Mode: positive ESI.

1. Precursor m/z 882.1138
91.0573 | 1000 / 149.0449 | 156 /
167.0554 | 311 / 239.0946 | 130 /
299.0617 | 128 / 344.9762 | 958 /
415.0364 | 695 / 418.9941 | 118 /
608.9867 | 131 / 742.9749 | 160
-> Likely siloxane background ion. A better scan would help confirm this. Eluted at 734 s.

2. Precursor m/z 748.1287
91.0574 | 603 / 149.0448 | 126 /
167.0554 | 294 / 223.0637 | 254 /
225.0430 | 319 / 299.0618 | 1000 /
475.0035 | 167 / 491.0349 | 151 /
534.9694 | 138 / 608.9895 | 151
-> Likely siloxane background ion. Eluted at 696 s.

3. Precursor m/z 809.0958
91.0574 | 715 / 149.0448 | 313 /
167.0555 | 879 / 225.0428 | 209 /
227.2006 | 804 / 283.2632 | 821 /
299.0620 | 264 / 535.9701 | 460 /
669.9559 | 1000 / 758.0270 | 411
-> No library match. No confident formula. Low-mass fragments fit 149.0448 C5H9O5+. Eluted at 710 s.

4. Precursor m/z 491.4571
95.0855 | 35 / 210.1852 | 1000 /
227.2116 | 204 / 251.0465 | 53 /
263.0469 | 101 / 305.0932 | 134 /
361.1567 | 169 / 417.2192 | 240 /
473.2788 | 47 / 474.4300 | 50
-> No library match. Candidate ion formulas, none certain: C31H59N2O2+ 0.73. Assuming C31H59N2O2+: peaks explained: 474.4300 C31H56NO2+, 227.2116 C13H27N2O+, 210.1852 C13H24NO+. Eluted at 727 s.

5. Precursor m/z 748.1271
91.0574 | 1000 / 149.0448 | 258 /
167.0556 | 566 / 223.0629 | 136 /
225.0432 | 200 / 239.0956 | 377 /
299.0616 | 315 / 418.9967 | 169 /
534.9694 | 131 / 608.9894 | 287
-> Likely siloxane background ion. Eluted at 732 s.

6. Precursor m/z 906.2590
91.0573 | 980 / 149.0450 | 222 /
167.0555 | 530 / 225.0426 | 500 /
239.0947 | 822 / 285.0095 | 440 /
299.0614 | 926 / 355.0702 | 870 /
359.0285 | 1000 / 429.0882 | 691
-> Likely siloxane background ion. Eluted at 730 s.

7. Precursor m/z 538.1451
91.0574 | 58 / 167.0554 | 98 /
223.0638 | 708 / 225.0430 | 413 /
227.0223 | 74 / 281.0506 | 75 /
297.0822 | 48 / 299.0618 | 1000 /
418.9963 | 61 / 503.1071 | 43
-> Likely siloxane background ion. Eluted at 710 s.

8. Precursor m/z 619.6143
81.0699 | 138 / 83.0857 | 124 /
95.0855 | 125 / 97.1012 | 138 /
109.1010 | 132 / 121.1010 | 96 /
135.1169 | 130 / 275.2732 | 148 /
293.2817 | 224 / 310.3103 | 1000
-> Best ion formula, uncertain: C40H79N2O2+. Likely class: Fatty Acyls. Eluted at 706 s.
Assigned peaks: 81.0699 C6H9+ | 83.0857 C6H11+ | 95.0855 C7H11+ | 97.1012 C7H13+ | 109.1010 C8H13+ | 121.1010 C9H13+ | 135.1169 C10H15+ | 275.2732 C20H35+ | 310.3103 C20H40NO+

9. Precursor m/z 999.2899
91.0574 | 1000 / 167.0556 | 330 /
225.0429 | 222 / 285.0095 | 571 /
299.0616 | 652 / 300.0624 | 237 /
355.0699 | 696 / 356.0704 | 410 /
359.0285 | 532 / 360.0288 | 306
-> Likely siloxane background ion. Eluted at 741 s.

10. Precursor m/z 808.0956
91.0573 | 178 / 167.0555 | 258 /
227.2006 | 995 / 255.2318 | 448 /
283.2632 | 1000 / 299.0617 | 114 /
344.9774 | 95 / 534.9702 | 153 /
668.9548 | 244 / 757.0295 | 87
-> Likely siloxane background ion. A better scan would help confirm this. Eluted at 707 s.

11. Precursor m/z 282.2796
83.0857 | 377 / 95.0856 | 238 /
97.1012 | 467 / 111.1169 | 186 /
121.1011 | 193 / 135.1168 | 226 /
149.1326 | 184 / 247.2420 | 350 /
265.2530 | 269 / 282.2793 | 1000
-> A weak lead: FA 18:1 amide, C18H35NO, [M+H]+. Eluted at 706 s.
Assigned peaks: 83.0857 C6H11+ | 95.0856 C7H11+ | 97.1012 C7H13+ | 111.1169 C8H15+ | 121.1011 C9H13+ | 135.1168 C10H15+ | 149.1326 C11H17+ | 247.2420 C18H31+ | 265.2530 C18H33O+ | 282.2793 C18H36NO+ (precursor)

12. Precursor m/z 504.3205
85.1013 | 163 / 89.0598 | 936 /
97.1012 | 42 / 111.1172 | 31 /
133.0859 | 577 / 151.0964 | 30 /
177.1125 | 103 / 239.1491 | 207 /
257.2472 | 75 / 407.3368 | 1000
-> Likely C12-alkyl-5-ethoxy-sulfate, CCCCCCCCCCCCOCCOCCOCCOCCOCCOS(=O)(=O)O or a close isomer (C22H46O9S, [M+NH4]+). Likely class: Organic sulfuric acids and derivatives. Eluted at 709 s.
Candidates for C22H46O9S [M+NH4]+, with the chance of each: C12-alkyl-5-ethoxy-sulfate, CCCCCCCCCCCCOCCOCCOCCOCCOCCOS(=O)(=O)O, p=0.74 | none of these, p=0.26
Assigned peaks: 85.1013 C6H13+ | 89.0598 C4H9O2+ | 97.1012 C7H13+ | 133.0859 C6H13O3+ | 177.1125 C8H17O4+ | 239.1491 C10H23O6+ | 257.2472 C16H33O2+ | 407.3368 C22H47O6+

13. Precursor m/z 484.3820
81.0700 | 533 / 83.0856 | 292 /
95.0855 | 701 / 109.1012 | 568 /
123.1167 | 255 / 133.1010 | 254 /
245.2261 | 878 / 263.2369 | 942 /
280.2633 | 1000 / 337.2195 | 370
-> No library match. Candidate ion formulas, none certain: C28H54NO3S+ 0.71. The first would be C28H53NO3S as [M+H]+. Assuming C28H54NO3S+: fragment formulas: 280.2633 C18H34NO+, 263.2369 C18H31O+, 245.2261 C18H29+, 133.1010 C10H13+, 123.1167 C9H15+, 109.1012 C8H13+, 95.0855 C7H11+, 83.0856 C6H11+, 81.0700 C6H9+. Eluted at 724 s.

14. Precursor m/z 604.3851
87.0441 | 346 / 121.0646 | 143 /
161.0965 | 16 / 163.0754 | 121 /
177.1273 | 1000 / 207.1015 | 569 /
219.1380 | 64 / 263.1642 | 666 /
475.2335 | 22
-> Likely Cc1cc(CCC(=O)OCCOCCOCCOC(=O)CCc2cc(C)c(O)c(C(C)(C)C)c2)cc(C(C)(C)C)c1O (C34H50O8, [M+NH4]+). Eluted at 742 s.
Candidates for C34H50O8 [M+NH4]+, with the chance of each: Cc1cc(CCC(=O)OCCOCCOCCOC(=O)CCc2cc(C)c(O)c(C(C)(C)C)c2)cc(C(C)(C)C)c1O, p=0.85 | none of these, p=0.15
Assigned peaks: 87.0441 C4H7O2+ | 121.0646 C8H9O+ | 163.0754 C10H11O2+ | 177.1273 C12H17O+ (piece *Cc1cc(C)c(O)c(C(C)(C)C)c1) | 207.1015 C12H15O3+ | 219.1380 C14H19O2+ (piece *C(=O)CCc1cc(C)c(O)c(C(C)(C)C)c1) | 263.1642 C16H23O3+ (piece *CCOC(=O)CCc1cc(C)c(O)c(C(C)(C)C)c1)

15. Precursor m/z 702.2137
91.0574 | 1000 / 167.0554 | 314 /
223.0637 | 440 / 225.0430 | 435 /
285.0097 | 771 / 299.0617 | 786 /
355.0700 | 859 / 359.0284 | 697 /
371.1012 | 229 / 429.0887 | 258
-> Likely siloxane background ion. Eluted at 717 s.

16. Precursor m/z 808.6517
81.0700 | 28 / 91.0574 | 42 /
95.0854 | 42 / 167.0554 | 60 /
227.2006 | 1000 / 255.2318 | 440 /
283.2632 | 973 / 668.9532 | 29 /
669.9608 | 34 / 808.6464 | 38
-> [M+NH4]+ of C44H86O11; a weak lead is CCCCCCCCCCCCCCCC(=O)OCCOCCOCCOCCOCCOCCOCCOCCOC(=O)CCCCCCCCCCC or something close to it. Eluted at 708 s.
Candidates for C44H86O11 [M+NH4]+, with the chance of each: CCCCCCCCCCCCCCCC(=O)OCCOCCOCCOCCOCCOCCOCCOCCOC(=O)CCCCCCCCCCC, p=0.55 | CCCCCCCCCCCCCCCCCC(=O)OCCOCCOCCOCCOCCOCCOCCOCCOC(=O)CCCCCCCCC, p=0.04 | CCCCCCCCCCCCCC(=O)OCCOCCOCCOCCOCCOCCOCCOCCOC(=O)CCCCCCCCCCCCC (in silico), p=0.03 | none of these, p=0.38
Assigned peaks: 95.0854 C7H11+ | 167.0554 C5H11O6+ | 227.2006 C14H27O2+ | 255.2318 C16H31O2+ | 283.2632 C18H35O2+ | 808.6464 C44H90NO11+ (precursor)

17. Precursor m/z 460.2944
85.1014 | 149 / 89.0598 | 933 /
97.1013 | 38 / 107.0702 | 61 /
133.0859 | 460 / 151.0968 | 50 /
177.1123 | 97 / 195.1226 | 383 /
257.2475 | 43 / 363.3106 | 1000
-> Likely CCCCCCCCCCCCOCCOCCOCCOCCOS(=O)(=O)O or a close isomer (C20H42O8S, [M+NH4]+). Eluted at 701 s.
Candidates for C20H42O8S [M+NH4]+, with the chance of each: CCCCCCCCCCCCOCCOCCOCCOCCOS(=O)(=O)O, p=0.75 | none of these, p=0.25
Assigned peaks: 85.1014 C6H13+ | 89.0598 C4H9O2+ | 107.0702 C4H11O3+ | 133.0859 C6H13O3+ | 151.0968 C6H15O4+ | 177.1123 C8H17O4+ | 195.1226 C8H19O5+ | 257.2475 C16H33O2+ | 363.3106 C20H43O5+

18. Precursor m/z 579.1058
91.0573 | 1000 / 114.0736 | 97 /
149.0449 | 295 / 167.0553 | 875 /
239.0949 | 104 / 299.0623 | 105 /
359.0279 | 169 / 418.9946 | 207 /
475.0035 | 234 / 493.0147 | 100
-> Likely siloxane background ion. Eluted at 724 s.

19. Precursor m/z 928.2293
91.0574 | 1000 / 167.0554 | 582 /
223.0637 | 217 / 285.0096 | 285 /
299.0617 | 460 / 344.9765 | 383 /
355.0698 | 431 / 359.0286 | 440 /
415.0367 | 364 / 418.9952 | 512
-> Likely siloxane background ion. Eluted at 709 s.

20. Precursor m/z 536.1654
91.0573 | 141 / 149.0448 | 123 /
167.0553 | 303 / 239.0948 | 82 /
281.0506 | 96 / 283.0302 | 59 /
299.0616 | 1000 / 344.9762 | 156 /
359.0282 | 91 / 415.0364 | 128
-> Likely siloxane background ion. Eluted at 726 s.

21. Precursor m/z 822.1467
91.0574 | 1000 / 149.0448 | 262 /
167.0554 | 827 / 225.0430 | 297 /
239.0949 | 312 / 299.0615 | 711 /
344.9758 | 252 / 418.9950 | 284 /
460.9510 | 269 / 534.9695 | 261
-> Likely siloxane background ion. A better scan would help confirm this. Eluted at 733 s.

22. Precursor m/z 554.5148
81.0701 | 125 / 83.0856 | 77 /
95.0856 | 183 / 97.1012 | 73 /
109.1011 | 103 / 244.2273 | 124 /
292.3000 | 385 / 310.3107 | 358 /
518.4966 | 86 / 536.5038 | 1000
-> A weak lead: Cer 34:1;O3, C34H67NO4, [M+H]+. Eluted at 702 s.
Assigned peaks: 81.0701 C6H9+ | 83.0856 C6H11+ | 95.0856 C7H11+ | 97.1012 C7H13+ | 109.1011 C8H13+ | 244.2273 C14H30NO2+ | 292.3000 C20H38N+ | 310.3107 C20H40NO+ | 536.5038 C34H66NO3+

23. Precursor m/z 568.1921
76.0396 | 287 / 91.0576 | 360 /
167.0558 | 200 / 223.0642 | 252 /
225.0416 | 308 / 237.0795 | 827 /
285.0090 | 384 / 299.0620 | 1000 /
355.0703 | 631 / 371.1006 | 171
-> Likely siloxane background ion. Eluted at 708 s.

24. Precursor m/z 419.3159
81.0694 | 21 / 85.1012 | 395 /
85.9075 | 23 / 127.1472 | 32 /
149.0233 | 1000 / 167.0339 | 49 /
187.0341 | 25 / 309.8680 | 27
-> [M+H]+ of C26H42O4; a weak lead is Diisononyl phthalate, CC(C)CCCCCCOC(=O)c1ccccc1C(=O)OCCCCCCC(C)C or something close to it. Eluted at 740 s.
Candidates for C26H42O4 [M+H]+, with the chance of each: Diisononyl phthalate, CC(C)CCCCCCOC(=O)c1ccccc1C(=O)OCCCCCCC(C)C, p=0.52 | Bis(3,5,5-trimethylhexyl) phthalate, CC(CCOC(=O)c1ccccc1C(=O)OCCC(C)CC(C)(C)C)CC(C)(C)C, p=0.06 | Dinonyl phthalate, CCCCCCCCCOC(=O)c1ccccc1C(=O)OCCCCCCCCC, p=0.05 | none of these, p=0.37
Assigned peaks: 85.1012 C6H13+ | 149.0233 C8H5O3+ | 167.0339 C8H7O4+

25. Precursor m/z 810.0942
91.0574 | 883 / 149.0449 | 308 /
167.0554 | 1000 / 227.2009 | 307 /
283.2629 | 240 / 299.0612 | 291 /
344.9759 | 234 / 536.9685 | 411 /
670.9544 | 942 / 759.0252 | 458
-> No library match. No confident formula. Low-mass fragments fit 149.0449 C5H9O5+. Eluted at 711 s.

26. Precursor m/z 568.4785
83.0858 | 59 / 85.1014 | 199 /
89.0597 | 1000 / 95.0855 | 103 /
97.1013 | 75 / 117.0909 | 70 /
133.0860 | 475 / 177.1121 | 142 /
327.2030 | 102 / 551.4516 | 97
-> [M+NH4]+ of C30H62O8; a weak lead is CCCCCCCCCCCCCCCCOCCOCCOCCOCCOCCOCCOCCO or something close to it. Eluted at 713 s.
Candidates for C30H62O8 [M+NH4]+, with the chance of each: CCCCCCCCCCCCCCCCOCCOCCOCCOCCOCCOCCOCCO, p=0.69 | none of these, p=0.31
Assigned peaks: 83.0858 C6H11+ | 85.1014 C6H13+ | 95.0855 C7H11+ | 97.1013 C7H13+ | 117.0909 C6H13O2+ | 551.4516 C30H63O8+

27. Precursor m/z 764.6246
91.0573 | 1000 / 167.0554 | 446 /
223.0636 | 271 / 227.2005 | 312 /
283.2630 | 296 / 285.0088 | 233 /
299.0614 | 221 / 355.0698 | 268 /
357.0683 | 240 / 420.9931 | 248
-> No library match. No confident formula. Eluted at 723 s.

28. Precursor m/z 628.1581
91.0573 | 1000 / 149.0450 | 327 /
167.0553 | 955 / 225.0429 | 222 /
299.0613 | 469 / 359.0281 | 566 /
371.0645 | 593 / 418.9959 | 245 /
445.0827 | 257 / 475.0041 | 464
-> Likely siloxane background ion. Eluted at 725 s.

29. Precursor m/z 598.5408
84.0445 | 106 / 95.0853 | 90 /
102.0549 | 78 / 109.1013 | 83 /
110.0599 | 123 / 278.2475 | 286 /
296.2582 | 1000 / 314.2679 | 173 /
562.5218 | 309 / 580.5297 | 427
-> A weak lead: Cer 36:1;O4, C36H71NO5, [M+H]+. Eluted at 734 s.
Assigned peaks: 84.0445 C4H6NO+ | 95.0853 C7H11+ | 102.0549 C4H8NO2+ | 109.1013 C8H13+ | 110.0599 C6H8NO+ | 278.2475 C18H32NO+ | 296.2582 C18H34NO2+ | 314.2679 C18H36NO3+ | 580.5297 C36H70NO4+

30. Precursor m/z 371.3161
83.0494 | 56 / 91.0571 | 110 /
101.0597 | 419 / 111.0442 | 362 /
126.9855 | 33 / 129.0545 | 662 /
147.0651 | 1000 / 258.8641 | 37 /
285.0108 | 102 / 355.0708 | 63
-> Likely Di(2-ethylhexyl) adipate, CCCCC(CC)COC(=O)CCCCC(=O)OCC(CC)CCCC (C22H42O4, [M+H]+). Eluted at 715 s.
Candidates for C22H42O4 [M+H]+, with the chance of each: Di(2-ethylhexyl) adipate, CCCCC(CC)COC(=O)CCCCC(=O)OCC(CC)CCCC, p=0.74 | Dioctyl adipate, CCCCCCCCOC(=O)CCCCC(=O)OCCCCCCCC, p=0.07 | none of these, p=0.19
Assigned peaks: 83.0494 C5H7O+ | 101.0597 C5H9O2+ | 111.0442 C6H7O2+ | 129.0545 C6H9O3+ | 147.0651 C6H11O4+

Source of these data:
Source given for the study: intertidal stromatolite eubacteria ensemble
Acquired on: Q Exactive
This injection: extract: methanol (100%); material: pool water (dissolved organic matter); setting: stromatolite barrage pool; site: S1; method: C18 reverse phase, positive ESI, Q Exactive
Data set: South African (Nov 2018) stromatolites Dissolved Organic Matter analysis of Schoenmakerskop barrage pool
